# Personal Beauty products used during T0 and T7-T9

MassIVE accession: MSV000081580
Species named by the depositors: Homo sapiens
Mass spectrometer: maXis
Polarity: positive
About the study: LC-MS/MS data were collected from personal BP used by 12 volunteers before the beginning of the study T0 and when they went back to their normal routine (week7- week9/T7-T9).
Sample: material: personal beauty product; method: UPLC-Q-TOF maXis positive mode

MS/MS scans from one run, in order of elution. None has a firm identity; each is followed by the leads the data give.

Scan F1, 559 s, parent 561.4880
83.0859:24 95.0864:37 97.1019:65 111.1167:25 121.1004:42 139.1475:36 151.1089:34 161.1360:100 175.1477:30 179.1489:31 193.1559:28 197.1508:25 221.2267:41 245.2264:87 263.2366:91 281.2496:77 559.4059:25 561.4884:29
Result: Tentative composition C36H65O4+.
Peaks:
- 83.0859 = C6H11+
- 95.0864 = C7H11+
- 97.1019 = C7H13+
- 111.1167 = C8H15+
- 121.1004 = C9H13+
- 139.1475 = C10H19+
- 175.1477 = C13H19+
- 221.2267 = C16H29+
- 245.2264 = C18H29+
- 263.2366 = C18H31O+
- 281.2496 = C18H33O2+
- 561.4884 = C36H65O4+ (precursor)

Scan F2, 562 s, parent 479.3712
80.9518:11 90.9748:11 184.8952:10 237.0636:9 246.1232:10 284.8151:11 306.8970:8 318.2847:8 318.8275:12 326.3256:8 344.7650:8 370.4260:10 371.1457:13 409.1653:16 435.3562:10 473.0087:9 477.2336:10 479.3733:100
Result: Tentative composition C27H52NaO5+. Another ion of the same compound would help confirm this. Much of the strong signal is not assigned to this ion.

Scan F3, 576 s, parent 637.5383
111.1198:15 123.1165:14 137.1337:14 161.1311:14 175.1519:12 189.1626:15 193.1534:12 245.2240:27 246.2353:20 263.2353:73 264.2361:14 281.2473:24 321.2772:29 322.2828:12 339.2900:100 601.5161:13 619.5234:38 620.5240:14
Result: Tentative composition C39H73O6+.
Peaks:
- 123.1165 = C9H15+
- 137.1337 = C10H17+
- 161.1311 = C12H17+
- 189.1626 = C14H21+
- 245.2240 = C18H29+
- 263.2353 = C18H31O+
- 281.2473 = C18H33O2+
- 321.2772 = C21H37O2+
- 339.2900 = C21H39O3+
- 601.5161 = C39H69O4+ (2 H2O lost)

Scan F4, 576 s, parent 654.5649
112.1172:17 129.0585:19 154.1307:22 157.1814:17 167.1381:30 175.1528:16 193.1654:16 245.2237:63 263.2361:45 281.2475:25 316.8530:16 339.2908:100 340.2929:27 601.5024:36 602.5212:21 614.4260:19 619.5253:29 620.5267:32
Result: Tentative composition C39H76NO6+.

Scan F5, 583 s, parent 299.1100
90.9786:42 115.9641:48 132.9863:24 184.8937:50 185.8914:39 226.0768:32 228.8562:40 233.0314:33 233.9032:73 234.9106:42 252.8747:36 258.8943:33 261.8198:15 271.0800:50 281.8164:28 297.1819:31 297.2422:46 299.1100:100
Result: Tentative composition C12H20NaO7+. Another ion of the same compound would help confirm this. Much of the strong signal is not assigned to this ion.

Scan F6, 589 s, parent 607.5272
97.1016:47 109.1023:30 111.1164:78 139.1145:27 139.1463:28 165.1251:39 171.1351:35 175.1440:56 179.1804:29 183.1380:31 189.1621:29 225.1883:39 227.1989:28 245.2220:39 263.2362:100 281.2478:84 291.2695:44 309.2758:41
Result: Tentative composition C38H71O5+.
Chance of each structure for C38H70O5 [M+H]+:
- 12-(14-hydroxyicos-11-enoyloxy)octadec-9-enoic acid, CCCCCCC(O)CC=CCCCCCCCCCC(=O)OC(CC=CCCCCCCCC(=O)O)CCCCCC, p=18%
- other, p=82%
Peaks:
- 97.1016 = C7H13+
- 109.1023 = C8H13+
- 111.1164 = C8H15+
- 179.1804 = C13H23+
- 183.1380 = C11H19O2+
- 189.1621 = C14H21+
- 227.1989 = C14H27O2+
- 263.2362 = C18H31O+
- 281.2478 = C18H33O2+
- 291.2695 = C20H35O+
- 309.2758 = C20H37O2+

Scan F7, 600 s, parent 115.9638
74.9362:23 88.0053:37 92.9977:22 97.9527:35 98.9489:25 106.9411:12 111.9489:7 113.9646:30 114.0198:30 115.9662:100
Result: Neutral losses: H2O to 97.9527. No confident formula. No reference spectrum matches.
